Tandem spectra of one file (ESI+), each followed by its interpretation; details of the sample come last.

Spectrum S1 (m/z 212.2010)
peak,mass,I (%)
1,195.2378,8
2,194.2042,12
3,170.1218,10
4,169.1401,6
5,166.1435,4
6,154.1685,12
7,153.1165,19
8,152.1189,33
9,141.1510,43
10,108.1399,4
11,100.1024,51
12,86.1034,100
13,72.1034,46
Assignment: Best ion formula, uncertain: C13H26NO+. RT = 27.4 min

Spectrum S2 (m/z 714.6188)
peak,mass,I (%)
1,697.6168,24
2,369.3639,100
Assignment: Best ion formula, uncertain: C49H80NO2+. This scan alone may not settle the call. Much of the strong signal is not assigned to this ion. RT = 27.7 min

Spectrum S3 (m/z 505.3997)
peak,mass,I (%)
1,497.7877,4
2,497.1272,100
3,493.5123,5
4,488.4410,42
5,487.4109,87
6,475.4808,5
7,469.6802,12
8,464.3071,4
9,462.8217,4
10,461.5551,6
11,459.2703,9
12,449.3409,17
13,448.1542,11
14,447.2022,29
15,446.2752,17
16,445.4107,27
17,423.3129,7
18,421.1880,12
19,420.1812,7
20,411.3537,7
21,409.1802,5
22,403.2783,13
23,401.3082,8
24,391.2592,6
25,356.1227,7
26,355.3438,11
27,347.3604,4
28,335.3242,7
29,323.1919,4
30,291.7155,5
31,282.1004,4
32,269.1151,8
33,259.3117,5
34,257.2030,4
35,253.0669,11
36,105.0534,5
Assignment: Best ion formula, uncertain: C30H53N2O4+. This scan alone may not settle the call. RT = 27.9 min

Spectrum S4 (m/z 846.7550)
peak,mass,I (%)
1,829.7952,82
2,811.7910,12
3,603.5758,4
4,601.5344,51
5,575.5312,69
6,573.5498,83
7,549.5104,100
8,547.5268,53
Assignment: Ion formula C53H100NO6+; adduct and structure open. This scan alone may not settle the call. RT = 27.1 min

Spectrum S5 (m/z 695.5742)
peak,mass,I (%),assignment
1,695.5751,57,C47H76NaO2+ precursor
2,369.3522,10,C27H45+
3,328.2336,13,
4,327.2301,100,C20H32NaO2+
5,161.1328,5,C12H17+
6,147.1172,5,C11H15+
Assignment: Probably CE 20:4, C47H76O2, as [M+Na]+. RT = 28.0 min

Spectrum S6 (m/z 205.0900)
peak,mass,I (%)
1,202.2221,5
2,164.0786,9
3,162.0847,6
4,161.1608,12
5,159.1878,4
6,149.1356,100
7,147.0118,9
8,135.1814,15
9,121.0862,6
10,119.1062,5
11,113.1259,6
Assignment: Low-mass fragments fit 121.0862 C5H13O3+, 119.1062 C6H15O2+. RT = 27.3 min

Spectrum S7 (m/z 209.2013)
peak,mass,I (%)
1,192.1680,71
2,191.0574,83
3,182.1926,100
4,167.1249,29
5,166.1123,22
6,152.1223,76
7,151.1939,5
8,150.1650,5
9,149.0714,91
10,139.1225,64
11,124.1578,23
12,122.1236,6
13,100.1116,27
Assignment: Ion formula C13H25N2+; adduct and structure open. This scan alone may not settle the call. RT = 28.1 min

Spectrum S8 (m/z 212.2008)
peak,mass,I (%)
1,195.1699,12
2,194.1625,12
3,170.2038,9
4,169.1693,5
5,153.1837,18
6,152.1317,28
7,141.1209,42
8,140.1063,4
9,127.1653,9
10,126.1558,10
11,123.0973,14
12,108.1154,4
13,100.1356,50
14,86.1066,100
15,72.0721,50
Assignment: Best ion formula, uncertain: C13H26NO+. Much of the strong signal is not assigned to this ion. RT = 27.9 min

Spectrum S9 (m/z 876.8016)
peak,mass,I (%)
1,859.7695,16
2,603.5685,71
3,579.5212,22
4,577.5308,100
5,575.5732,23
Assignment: Ion formula C55H106NO6+; adduct and structure open. This scan alone may not settle the call. RT = 28.1 min

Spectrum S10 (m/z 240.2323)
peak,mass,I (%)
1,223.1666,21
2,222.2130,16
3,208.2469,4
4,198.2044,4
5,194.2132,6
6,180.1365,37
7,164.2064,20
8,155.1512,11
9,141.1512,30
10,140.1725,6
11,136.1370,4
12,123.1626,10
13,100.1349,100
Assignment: Best ion formula, uncertain: C15H30NO+. This scan alone may not settle the call. RT = 27.4 min

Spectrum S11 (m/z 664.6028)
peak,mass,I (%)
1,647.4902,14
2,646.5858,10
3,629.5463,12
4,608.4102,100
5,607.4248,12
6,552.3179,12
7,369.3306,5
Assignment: Best ion formula, uncertain: C45H78NO2+. Much of the strong signal is not assigned to this ion. RT = 27.9 min

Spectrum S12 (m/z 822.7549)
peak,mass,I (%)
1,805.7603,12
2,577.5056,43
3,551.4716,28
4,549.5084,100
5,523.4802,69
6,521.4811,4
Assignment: Ion formula C51H100NO6+; adduct and structure open. RT = 27.6 min

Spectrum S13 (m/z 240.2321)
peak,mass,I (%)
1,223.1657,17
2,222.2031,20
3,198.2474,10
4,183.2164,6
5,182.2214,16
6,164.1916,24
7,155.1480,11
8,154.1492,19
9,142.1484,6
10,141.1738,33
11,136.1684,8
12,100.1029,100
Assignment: Best ion formula, uncertain: C15H30NO+. This scan alone may not settle the call. RT = 27.9 min

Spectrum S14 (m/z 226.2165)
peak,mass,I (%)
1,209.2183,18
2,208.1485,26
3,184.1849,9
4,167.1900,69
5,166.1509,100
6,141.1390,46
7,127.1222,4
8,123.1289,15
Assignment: Best ion formula, uncertain: C14H28NO+. This scan alone may not settle the call. RT = 27.0 min

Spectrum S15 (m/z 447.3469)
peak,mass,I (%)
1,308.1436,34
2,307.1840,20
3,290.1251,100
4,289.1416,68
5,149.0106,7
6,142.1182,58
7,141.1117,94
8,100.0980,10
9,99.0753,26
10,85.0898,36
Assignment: Best ion formula, uncertain: C28H47O4+. This scan alone may not settle the call. Much of the strong signal is not assigned to this ion. RT = 27.3 min

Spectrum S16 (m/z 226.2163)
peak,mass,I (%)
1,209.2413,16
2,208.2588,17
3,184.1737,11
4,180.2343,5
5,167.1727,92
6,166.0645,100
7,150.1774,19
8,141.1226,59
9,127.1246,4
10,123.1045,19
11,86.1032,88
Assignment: Best ion formula, uncertain: C14H28NO+. This scan alone may not settle the call. RT = 27.6 min

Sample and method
Mass spectrometer: LTQ Velos ETD
Run type: pooled QC
Method: LC-MS/MS lipidomics, positive mode
Data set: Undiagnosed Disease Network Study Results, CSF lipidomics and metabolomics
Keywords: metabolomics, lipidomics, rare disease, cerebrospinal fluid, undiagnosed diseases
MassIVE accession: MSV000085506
